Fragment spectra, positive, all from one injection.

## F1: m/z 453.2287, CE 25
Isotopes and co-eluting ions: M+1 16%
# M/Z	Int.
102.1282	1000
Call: Small ions: 102.1282 C6H16N+. Formula candidates: C28H29N4O2+ (63% of fragment height). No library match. RT 17.2 min.

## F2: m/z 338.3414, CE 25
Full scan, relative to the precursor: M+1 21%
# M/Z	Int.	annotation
81.0705	159	C6H9+
83.0862	369	C6H11+
85.1017	90	C6H13+
88.1126	534	C5H14N+
95.0863	235	C7H11+
97.0652	58	C6H9O+
97.1017	307	C7H13+
100.0760	101	C5H10NO+
107.0862	55	C8H11+
109.1015	173	C8H13+
111.0808	70	C7H11O+
111.1173	220	C8H15+
114.0916	155	C6H12NO+
121.1012	123	C9H13+
123.1173	80	C9H15+
125.0966	53	C8H13O+
125.1322	73	C9H17+
128.1071	115	C7H14NO+
135.1169	175	C10H15+
142.1229	73	C8H16NO+
149.1328	138	C11H17+
163.1484	83	C12H19+
167.1432	47	C11H19O+
191.1807	59
212.2008	67
303.3046	264
321.3149	323
338.3416	1000	C22H44NO+ precursor
Call: Likely formula C22H43NO ([M+H]+, ion C22H44NO+). Class: Fatty Acyls. RT 17.3 min.

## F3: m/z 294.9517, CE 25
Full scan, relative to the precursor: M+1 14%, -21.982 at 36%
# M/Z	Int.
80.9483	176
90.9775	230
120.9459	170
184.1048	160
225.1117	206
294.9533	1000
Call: Reads as inorganic or metal-containing ion. RT 17.2 min.

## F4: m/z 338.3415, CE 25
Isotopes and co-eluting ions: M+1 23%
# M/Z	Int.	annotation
81.0704	179	C6H9+
83.0862	305	C6H11+
85.1018	71	C6H13+
88.1128	448	C5H14N+
95.0860	190	C7H11+
97.0650	53	C6H9O+
97.1015	249	C7H13+
100.0760	76	C5H10NO+
109.1015	113	C8H13+
111.1173	181	C8H15+
114.0915	132	C6H12NO+
121.1017	127	C9H13+
123.1171	100	C9H15+
125.0962	70	C8H13O+
125.1327	58	C9H17+
135.1169	158	C10H15+
139.1116	53	C9H15O+
142.1229	75	C8H16NO+
149.1330	177	C11H17+
153.1274	75	C10H17O+
163.1480	75	C12H19+
177.1631	44
190.8741	45
191.1791	44
251.2351	46
303.3048	210
321.3153	336
338.3417	1000	C22H44NO+ precursor
Call: Likely formula C22H43NO ([M+H]+, ion C22H44NO+). Class: Fatty Acyls. RT 17.2 min.

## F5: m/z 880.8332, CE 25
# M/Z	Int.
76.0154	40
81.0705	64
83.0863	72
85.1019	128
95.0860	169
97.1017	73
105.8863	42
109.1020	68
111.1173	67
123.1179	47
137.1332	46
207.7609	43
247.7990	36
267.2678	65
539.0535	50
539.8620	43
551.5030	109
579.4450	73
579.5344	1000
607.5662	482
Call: The ion is C55H110NO6+. The spectrum may be mixed. RT 17.2 min.

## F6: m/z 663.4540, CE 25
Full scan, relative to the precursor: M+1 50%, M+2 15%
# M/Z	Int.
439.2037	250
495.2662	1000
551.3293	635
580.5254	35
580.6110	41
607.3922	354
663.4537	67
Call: Likely Tris(2,4-di-tert-butylphenyl)phosphate, CC(C)(C)c1ccc(OP(=O)(Oc2ccc(C(C)(C)C)cc2C(C)(C)C)Oc2ccc(C(C)(C)C)cc2C(C)(C)C)c(C(C)(C)C)c1 (C42H63O4P, [M+H]+). RT 17.2 min.

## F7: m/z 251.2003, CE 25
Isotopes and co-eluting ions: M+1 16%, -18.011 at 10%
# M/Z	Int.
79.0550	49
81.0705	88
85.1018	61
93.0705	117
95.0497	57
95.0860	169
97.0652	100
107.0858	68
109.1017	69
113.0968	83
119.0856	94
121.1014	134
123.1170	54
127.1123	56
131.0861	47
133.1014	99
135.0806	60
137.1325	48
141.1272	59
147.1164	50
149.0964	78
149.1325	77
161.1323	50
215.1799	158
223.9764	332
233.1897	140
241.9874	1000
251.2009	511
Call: The ion is C16H27O2+. RT 17.3 min.

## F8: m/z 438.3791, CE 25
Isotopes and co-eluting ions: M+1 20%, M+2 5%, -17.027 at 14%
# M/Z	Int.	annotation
88.1130	185
89.0604	572
133.0860	743
167.2139	180
239.1496	1000	C10H23O6+
243.1592	177
Call: Likely formula C23H48O6 ([M+NH4]+, ion C23H52NO6+). Class: Organooxygen compounds. RT 17.2 min.
Chance of each structure for C23H48O6 [M+NH4]+: 30% 2-[2-[2-[2-(2-tridecoxyethoxy)ethoxy]ethoxy]ethoxy]ethanol, CCCCCCCCCCCCCOCCOCCOCCOCCOCCO; 9% CCCCCCCCCCCC(C)OCCOCCOCCOCCOCCO (in silico); 61% not listed

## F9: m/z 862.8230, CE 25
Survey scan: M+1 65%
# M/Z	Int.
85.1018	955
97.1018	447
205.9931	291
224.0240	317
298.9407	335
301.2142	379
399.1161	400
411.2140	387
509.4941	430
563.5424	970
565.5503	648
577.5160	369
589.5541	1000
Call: The ion is C55H108NO5+. RT 17.1 min.

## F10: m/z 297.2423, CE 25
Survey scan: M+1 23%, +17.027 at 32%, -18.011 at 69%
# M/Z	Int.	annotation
81.0705	255	C6H9+
83.0862	136	C6H11+
85.1018	76	C6H13+
93.0704	67	C7H9+
95.0862	214	C7H11+
99.0810	78	C6H11O+
109.1017	119	C8H13+
121.1016	163	C9H13+
133.1016	91	C10H13+
135.1169	113	C10H15+
155.1438	85	C10H19O+
161.1324	114	C12H17+
183.1737	121
195.1728	77
251.2375	198	C17H31O+ (loss of CH2O2)
261.2210	150
279.2318	1000
297.2417	107	C18H33O3+ precursor
Call: The ion is C18H33O3+. RT 17.0 min.

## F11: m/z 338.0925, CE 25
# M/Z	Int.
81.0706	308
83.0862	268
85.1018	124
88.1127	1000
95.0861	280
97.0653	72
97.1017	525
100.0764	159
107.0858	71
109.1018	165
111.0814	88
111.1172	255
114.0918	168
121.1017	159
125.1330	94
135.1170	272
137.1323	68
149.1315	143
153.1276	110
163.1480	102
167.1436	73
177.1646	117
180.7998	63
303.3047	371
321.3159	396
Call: Small ions: 135.1170 C10H15+, 125.1330 C9H17+, 121.1017 C9H13+, 114.0918 C6H12NO+, 111.1172 C8H15+, 111.0814 C7H11O+, 109.1018 C8H13+, 107.0858 C8H11+, 100.0764 C5H10NO+, 97.1017 C7H13+, 97.0653 C6H9O+, 95.0861 C7H11+, 88.1127 C5H14N+, 85.1018 C6H13+, 83.0862 C6H11+, 81.0706 C6H9+. No confident formula. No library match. The spectrum may be mixed. RT 17.2 min.

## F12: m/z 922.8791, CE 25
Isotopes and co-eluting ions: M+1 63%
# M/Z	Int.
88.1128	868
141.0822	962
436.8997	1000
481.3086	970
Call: Ion formula probably C58H116NO6+. Much of the strong signal is not assigned to this ion. RT 17.1 min.

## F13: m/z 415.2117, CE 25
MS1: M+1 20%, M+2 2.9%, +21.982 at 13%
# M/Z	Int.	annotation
119.0859	1000	C9H11+
Call: Ion formula probably C24H31O6+. RT 17.2 min.
Chance of each structure: 30% Schizandrin, COc1cc2c(c(OC)c1OC)-c1c(cc(OC)c(OC)c1OC)CC(C)(O)C(C)C2 as [M+H-H2O]+; 5% Dimethyldibenzylidene sorbitol, Cc1ccc(C2OC3COC(c4ccc(C)c(C)c4)OC3C(C(O)CO)O2)cc1C as [M+H]+; 3% CCc1ccc(C2OC3COC(c4ccc(CC)cc4)OC3C(C(O)CO)O2)cc1 as [M+H]+; 62% not listed

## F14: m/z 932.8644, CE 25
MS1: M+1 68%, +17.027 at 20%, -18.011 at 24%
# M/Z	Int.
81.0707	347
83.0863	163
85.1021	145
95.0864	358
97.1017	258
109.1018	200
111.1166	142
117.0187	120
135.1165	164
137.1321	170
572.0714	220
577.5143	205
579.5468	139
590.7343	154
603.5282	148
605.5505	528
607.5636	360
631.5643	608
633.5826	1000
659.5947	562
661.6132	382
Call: Likely formula C59H110O6 ([M+NH4]+, ion C59H114NO6+). RT 17.2 min.

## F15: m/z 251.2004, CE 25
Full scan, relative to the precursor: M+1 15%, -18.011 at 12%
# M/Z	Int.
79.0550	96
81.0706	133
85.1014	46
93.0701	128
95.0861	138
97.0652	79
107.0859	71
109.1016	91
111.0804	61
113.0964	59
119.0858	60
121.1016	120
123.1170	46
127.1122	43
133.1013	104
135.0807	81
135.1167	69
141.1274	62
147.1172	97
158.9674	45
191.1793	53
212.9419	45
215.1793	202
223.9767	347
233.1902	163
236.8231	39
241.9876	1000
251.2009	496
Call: The ion is C16H27O2+. RT 17.2 min.

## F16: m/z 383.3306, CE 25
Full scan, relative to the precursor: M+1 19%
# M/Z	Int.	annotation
81.0706	64	C6H9+
284.1447	27
337.3955	28
383.3307	1000	C27H43O+ precursor
Call: The ion is C27H43O+. A better scan would help confirm this. RT 17.3 min.
Chance of each structure: 37% 3,5-cholestadien-7-one, CC(C)CCCC(C)C1CCC2C3C(=O)C=C4C=CCCC4(C)C3CCC12C as [M+H]+; 12% CC(C)CCCC(C)C1CCC2C3C(C=O)=C4C=CCCC4(C)C3CCC12C as [M+H]+; 5% CC(C)CCCC(C)C1CCC2C3C(O)C4OC45CC(O)CCC5(C)C3CCC12C as [M+H-2H2O]+; 4% CC(C)CCCC(C)C1CCC2C3CC=C4C(=O)C=CCC4(C)C3CCC12C as [M+H]+; 42% not listed

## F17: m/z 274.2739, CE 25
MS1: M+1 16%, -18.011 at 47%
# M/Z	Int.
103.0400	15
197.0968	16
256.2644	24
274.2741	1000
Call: The ion is C16H36NO2+. RT 17.0 min.

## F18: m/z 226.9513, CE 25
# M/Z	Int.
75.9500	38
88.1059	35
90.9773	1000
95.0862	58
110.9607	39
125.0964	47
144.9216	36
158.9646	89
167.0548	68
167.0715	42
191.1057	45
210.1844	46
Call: Reads as salt cluster ion (C3HO4F3Na3+). RT 17.0 min.

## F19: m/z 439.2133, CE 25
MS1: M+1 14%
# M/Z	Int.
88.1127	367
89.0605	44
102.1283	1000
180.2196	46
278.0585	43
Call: Small ions: 102.1283 C6H16N+, 88.1127 C5H14N+. Formula candidates: C27H27N4O2+ (81% of fragment height). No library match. RT 17.2 min.

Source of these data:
Species: Homo sapiens
Mass spectrometer: Thermo Q Exactive Orbitrap
Run details: blank or medium control
Sample metadata: material: renal cancer cells; medium: DMEM with 10% fetal bovine serum; genotype: control shRNA (shNC); method: positive ion mode; extract: methanol-chloroform lipid extraction; strain: RCC4
Study: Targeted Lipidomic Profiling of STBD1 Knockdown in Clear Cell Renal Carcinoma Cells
